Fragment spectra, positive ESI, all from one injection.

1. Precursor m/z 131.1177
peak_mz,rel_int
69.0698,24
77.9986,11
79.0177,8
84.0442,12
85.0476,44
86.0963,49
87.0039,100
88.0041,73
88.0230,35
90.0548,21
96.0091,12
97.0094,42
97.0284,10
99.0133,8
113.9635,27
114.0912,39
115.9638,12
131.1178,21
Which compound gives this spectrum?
Ion C6H15N2O+, likely [M+H]+ of C6H14N2O; structure open. Much of the strong signal is not assigned to this ion. Retention time: 470 s.

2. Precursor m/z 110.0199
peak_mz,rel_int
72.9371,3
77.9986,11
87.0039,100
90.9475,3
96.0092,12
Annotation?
Likely magnesium adduct ion: MgC2H4N3O+. Estimated probability 0.92. Retention time: 471 s.

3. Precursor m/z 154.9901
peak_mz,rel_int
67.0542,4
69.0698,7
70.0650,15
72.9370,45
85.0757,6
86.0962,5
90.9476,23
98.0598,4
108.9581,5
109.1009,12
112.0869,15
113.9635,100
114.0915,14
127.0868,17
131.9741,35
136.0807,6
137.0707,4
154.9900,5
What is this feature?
Likely iron adduct ion: FeC4H7N2O+. Estimated probability 0.94. Retention time: 417 s.

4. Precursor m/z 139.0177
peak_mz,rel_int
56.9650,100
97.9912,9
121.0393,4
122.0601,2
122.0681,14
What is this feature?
Likely calcium adduct ion: CaC4H7N2O+. A better scan would help confirm this. Estimated probability 0.90. Retention time: 412 s.

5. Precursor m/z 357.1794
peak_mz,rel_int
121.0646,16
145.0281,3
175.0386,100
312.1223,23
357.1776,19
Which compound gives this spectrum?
Losses from the precursor: C2H7N to 312.1223. Small ions: 121.0646 C8H9O+. Candidate ion formulas, none certain: C20H25N2O4+ (100% of fragment height). Retention time: 467 s.

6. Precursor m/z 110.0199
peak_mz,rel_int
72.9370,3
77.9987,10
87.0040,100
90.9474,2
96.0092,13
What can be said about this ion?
Likely magnesium adduct ion: MgC2H4N3O+. A better scan would help confirm this. Estimated probability 0.90. Retention time: 450 s.

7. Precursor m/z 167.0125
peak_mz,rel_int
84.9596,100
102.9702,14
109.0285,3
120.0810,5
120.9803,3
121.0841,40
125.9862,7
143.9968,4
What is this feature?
Likely inorganic or metal-containing ion. A better scan would help confirm this. Estimated probability 0.78. Retention time: 463 s.

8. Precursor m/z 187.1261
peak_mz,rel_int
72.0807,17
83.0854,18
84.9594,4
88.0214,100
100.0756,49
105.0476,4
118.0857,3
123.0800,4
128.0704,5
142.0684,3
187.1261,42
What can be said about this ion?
[M+H]+ of C9H18N2S, probably 3-cyclohexyl-1,1-dimethylthiourea, CN(C)C(=S)NC1CCCCC1. Estimated probability 0.73. Retention time: 472 s.
Structure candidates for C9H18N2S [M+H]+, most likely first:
  0.73 3-cyclohexyl-1,1-dimethylthiourea, CN(C)C(=S)NC1CCCCC1
  0.27 none of these
Peak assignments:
  72.0807: C4H10N+
  83.0854: C6H11+ (piece *C1CCCCC1)
  88.0214: C3H6NS+
  187.1261: precursor

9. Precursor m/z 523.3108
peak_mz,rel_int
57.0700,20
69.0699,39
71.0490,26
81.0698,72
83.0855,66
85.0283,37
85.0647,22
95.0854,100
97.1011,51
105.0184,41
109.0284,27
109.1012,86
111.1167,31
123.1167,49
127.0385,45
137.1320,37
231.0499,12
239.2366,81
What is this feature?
Ion C25H47O11+, likely [M+H]+ of C25H46O11; structure open. Estimated probability 0.74. Retention time: 427 s.
Peak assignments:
  57.0700: C4H9+
  69.0699: C5H9+
  71.0490: C4H7O+
  81.0698: C6H9+
  83.0855: C6H11+
  85.0283: C4H5O2+
  85.0647: C5H9O+
  95.0854: C7H11+
  97.1011: C7H13+
  105.0184: C3H5O4+
  109.0284: C6H5O2+
  109.1012: C8H13+
  111.1167: C8H15+
  123.1167: C9H15+
  127.0385: C6H7O3+
  137.1320: C10H17+
  231.0499: C9H11O7+
  239.2366: C16H31O+

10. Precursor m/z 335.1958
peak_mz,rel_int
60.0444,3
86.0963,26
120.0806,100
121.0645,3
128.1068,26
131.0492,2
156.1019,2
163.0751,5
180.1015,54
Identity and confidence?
Tentatively COC(=O)C(Cc1ccccc1)NC(=O)C(CC(C)C)NC(C)=O or a related isomer (C18H26N2O4, [M+H]+). Likely class: Carboxylic acids and derivatives. Estimated probability 0.63. Retention time: 467 s.
Structure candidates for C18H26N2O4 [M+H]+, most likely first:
  0.63 COC(=O)C(Cc1ccccc1)NC(=O)C(CC(C)C)NC(C)=O
  0.37 none of these
Peak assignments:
  86.0963: C5H12N+
  120.0806: C8H10N+
  128.1068: C7H14NO+
  163.0751: C10H11O2+
  180.1015: C10H14NO2+

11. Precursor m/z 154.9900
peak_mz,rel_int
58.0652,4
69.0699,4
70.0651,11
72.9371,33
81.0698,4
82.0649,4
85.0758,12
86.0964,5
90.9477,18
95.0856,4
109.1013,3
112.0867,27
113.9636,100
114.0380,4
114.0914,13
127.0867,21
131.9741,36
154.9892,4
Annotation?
Likely iron adduct ion: FeC4H7N2O+. Estimated probability 0.95. Retention time: 447 s.

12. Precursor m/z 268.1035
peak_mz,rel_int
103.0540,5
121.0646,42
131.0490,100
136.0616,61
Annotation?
Tentatively Adenosine, Nc1ncnc2c1ncn2C1OC(CO)C(O)C1O or a related isomer (C10H13N5O4, [M+H]+). Estimated probability 0.67. Retention time: 470 s.
Structure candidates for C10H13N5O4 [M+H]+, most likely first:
  0.26 Adenosine, Nc1ncnc2c1ncn2C1OC(CO)C(O)C1O
  0.03 2-(hydroxymethyl)-5-(2-imino-1H-purin-9-yl)oxolane-3,4-diol, N=c1nc2c(c[nH]1)ncn2C1OC(CO)C(O)C1O
  0.71 none of these
Peak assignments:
  136.0616: C5H6N5+

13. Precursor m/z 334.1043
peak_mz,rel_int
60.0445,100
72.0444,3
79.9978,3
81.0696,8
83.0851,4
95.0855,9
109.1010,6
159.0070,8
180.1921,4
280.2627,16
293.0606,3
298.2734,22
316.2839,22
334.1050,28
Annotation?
[M+Na]+ of C18H17NO4; best candidate, uncertain: O=C(C=Cc1ccc2c(c1)OCO2)NCCc1ccc(O)cc1. Likely class: Cinnamic acids and derivatives. Another ion of the same compound would help confirm this. Estimated probability 0.64. Retention time: 468 s.
Peak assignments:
  60.0445: C2H6NO+
  81.0696: C6H9+
  83.0851: C6H11+
  95.0855: C7H11+
  109.1010: C8H13+
  334.1050: precursor

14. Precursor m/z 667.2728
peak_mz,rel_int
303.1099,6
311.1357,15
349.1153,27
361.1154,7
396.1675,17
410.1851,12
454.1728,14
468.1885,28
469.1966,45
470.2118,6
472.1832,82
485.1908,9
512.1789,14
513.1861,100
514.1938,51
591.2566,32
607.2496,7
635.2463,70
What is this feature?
Ion C35H40N4NaO8+, likely [M+Na]+ of C35H40N4O8; structure open. Likely class: Tetrapyrroles and derivatives. Estimated probability 0.91. Retention time: 460 s.
Structure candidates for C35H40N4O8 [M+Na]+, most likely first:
  0.25 C=CC1=C(C)C(Cc2[nH]c(C3c4[nH]c(Cc5[nH]c(C=O)c(C)c5CCO)c(C)c4C(=O)C3C(=O)OC)c(CCC(=O)O)c2C)NC1=O
  0.75 none of these
Peak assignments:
  303.1099: C17H16N2NaO2+
  311.1357: C16H20N2NaO3+
  349.1153: C18H18N2NaO4+
  361.1154: C19H18N2NaO4+
  396.1675: C23H23N3NaO2+
  410.1851: C26H24N3O2+
  454.1728: C25H25N3NaO4+
  468.1885: C26H27N3NaO4+
  470.2118: C33H28NO2+
  472.1832: C25H27N3NaO5+
  485.1908: C25H29N2O8+
  512.1789: C27H27N3NaO6+
  513.1861: C27H28N3NaO6+•
  514.1938: C27H29N3NaO6+
  591.2566: C33H36N4NaO5+
  635.2463: C34H36N4NaO7+

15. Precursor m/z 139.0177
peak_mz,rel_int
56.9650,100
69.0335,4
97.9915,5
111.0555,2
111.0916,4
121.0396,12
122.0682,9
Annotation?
Likely calcium adduct ion: CaC4H7N2O+. A better scan would help confirm this. Estimated probability 0.90. Retention time: 444 s.

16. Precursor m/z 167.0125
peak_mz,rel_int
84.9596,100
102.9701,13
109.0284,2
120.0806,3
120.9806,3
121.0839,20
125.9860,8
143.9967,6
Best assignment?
Likely inorganic or metal-containing ion. A better scan would help confirm this. Estimated probability 0.78. Retention time: 419 s.

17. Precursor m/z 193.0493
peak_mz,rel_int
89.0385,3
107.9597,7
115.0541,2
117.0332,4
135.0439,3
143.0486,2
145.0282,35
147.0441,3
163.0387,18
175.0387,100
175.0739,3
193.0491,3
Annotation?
[M+H]+ of C10H8O4; best candidate, uncertain: Methylenedioxycinnamic acid, O=C(O)C=Cc1ccc2c(c1)OCO2. Likely class: Cinnamic acids and derivatives. Estimated probability 0.62. Retention time: 418 s.
Structure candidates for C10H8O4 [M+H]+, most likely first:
  0.62 Methylenedioxycinnamic acid, O=C(O)C=Cc1ccc2c(c1)OCO2
  0.06 2-(1,3-benzodioxin-4-ylidene)acetic acid, O=C(O)C=C1OCOc2ccccc21
  0.32 none of these
Peak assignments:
  145.0282: C9H5O2+
  163.0387: C9H7O3+
  175.0387: C10H7O3+
  193.0491: precursor

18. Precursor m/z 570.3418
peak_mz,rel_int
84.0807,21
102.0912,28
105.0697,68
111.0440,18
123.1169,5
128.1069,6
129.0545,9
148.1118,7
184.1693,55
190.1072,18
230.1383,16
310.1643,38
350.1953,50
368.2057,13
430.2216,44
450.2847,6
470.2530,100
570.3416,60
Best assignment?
Candidate ion formulas, none certain: C33H48NO7+ (100% of fragment height). If C33H48NO7+: assigned ions: 470.2530 C27H36NO6+, 450.2847 C25H40NO6+, 430.2216 C24H32NO6+, 368.2057 C19H30NO6+, 350.1953 C19H28NO5+, 310.1643 C16H24NO5+, 230.1383 C11H20NO4+, 190.1072 C8H16NO4+, 184.1693 C11H22NO+, 148.1118 C10H14N+, 129.0545 C6H9O3+, 128.1069 C7H14NO+, 123.1169 C9H15+, 111.0440 C6H7O2+, 105.0697 C8H9+, 102.0912 C5H12NO+, 84.0807 C5H10N+. Retention time: 476 s.

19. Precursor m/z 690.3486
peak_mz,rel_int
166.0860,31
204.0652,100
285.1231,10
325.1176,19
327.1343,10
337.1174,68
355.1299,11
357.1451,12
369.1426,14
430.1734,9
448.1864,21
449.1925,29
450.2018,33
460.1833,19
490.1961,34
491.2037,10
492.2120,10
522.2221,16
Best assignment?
Ion formula probably C37H48N5O8+. Estimated probability 0.58. Retention time: 460 s.
Peak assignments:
  166.0860: C9H12NO2+
  204.0652: C11H10NO3+
  285.1231: C16H17N2O3+
  325.1176: C18H17N2O4+
  327.1343: C18H19N2O4+
  337.1174: C19H17N2O4+
  357.1451: C19H21N2O5+
  369.1426: C18H19N5O4+•
  448.1864: C25H26N3O5+
  449.1925: C22H29N2O8+
  450.2018: C25H28N3O5+
  490.1961: C27H28N3O6+
  491.2037: C27H29N3O6+•
  492.2120: C27H30N3O6+
  522.2221: C28H32N3O7+

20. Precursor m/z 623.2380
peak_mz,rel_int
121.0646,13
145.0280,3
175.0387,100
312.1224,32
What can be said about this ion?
Ion formula probably C36H35N2O8+. Another ion of the same compound would help confirm this. Estimated probability 0.54. Retention time: 466 s.
Peak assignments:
  121.0646: C8H9O+
  175.0387: C10H7O3+
  312.1224: C18H18NO4+

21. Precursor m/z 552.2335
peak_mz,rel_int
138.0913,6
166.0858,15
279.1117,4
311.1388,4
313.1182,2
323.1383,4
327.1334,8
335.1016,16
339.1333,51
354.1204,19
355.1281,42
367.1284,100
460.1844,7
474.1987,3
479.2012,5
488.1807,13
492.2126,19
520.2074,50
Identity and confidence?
Ion C29H34N3O8+, likely [M+H]+ of C29H33N3O8; structure open. Likely class: Tetrapyrroles and derivatives. Estimated probability 0.89. Retention time: 443 s.
Peak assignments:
  138.0913: C8H12NO+
  166.0858: C9H12NO2+
  279.1117: C17H15N2O2+
  311.1388: C18H19N2O3+
  327.1334: C18H19N2O4+
  335.1016: C19H15N2O4+
  339.1333: C19H19N2O4+
  354.1204: C19H18N2O5+•
  355.1281: C19H19N2O5+
  367.1284: C20H19N2O5+
  488.1807: C27H26N3O6+
  492.2126: C27H30N3O6+
  520.2074: C28H30N3O7+

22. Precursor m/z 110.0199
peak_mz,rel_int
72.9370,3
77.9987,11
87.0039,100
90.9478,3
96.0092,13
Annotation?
Likely magnesium adduct ion: MgC2H4N3O+. A better scan would help confirm this. Estimated probability 0.90. Retention time: 424 s.

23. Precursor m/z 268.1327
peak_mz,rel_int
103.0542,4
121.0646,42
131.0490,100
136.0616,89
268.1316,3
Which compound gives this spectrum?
Ion formula probably C17H18NO2+. Likely class: Cinnamic acids and derivatives. Estimated probability 0.86. Retention time: 474 s.
Peak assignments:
  103.0542: C8H7+
  121.0646: C8H9O+
  131.0490: C9H7O+
  268.1316: precursor

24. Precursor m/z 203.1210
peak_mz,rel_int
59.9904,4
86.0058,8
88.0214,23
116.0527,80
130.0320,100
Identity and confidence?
[M+H]+ of C9H18N2OS, probably N,N-diethylmorpholine-4-carbothioamide, CCN(CC)C(=S)N1CCOCC1. Likely class: Oxazinanes. Estimated probability 0.72. Retention time: 421 s.
Structure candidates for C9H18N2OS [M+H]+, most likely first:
  0.72 N,N-diethylmorpholine-4-carbothioamide, CCN(CC)C(=S)N1CCOCC1
  0.28 none of these
Peak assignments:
  86.0058: C3H4NS+
  88.0214: C3H6NS+
  116.0527: C5H10NS+ (piece *C(=S)N(CC)CC)
  130.0320: C5H8NOS+ (piece *C(=S)N1CCOCC1)

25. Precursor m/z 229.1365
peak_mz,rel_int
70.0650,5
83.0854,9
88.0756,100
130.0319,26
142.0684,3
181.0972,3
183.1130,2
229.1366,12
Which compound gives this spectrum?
[M+H]+ of C11H20N2OS, probably N-cyclohexylmorpholine-4-carbothioamide, S=C(NC1CCCCC1)N1CCOCC1. Likely class: Oxazinanes. Estimated probability 0.74. Retention time: 472 s.
Structure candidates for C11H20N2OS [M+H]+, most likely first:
  0.74 N-cyclohexylmorpholine-4-carbothioamide, S=C(NC1CCCCC1)N1CCOCC1
  0.26 none of these
Peak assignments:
  70.0650: C4H8N+
  83.0854: C6H11+ (piece *C1CCCCC1)
  88.0756: C4H10NO+ (piece *N1CCOCC1)
  130.0319: C5H8NOS+ (piece *C(=S)N1CCOCC1)
  229.1366: precursor

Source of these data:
Organism or sample type: Nicotiana benthamiana
Mass spectrometer: Q Exactive
Study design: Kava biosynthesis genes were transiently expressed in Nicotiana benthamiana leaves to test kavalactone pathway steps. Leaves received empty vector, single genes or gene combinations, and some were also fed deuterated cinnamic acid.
Sample metadata: genotype: transient expression of PmSPS1 and CYP719A26
Project: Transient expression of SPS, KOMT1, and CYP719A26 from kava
Keywords: PmCYP719A26, kava
Repository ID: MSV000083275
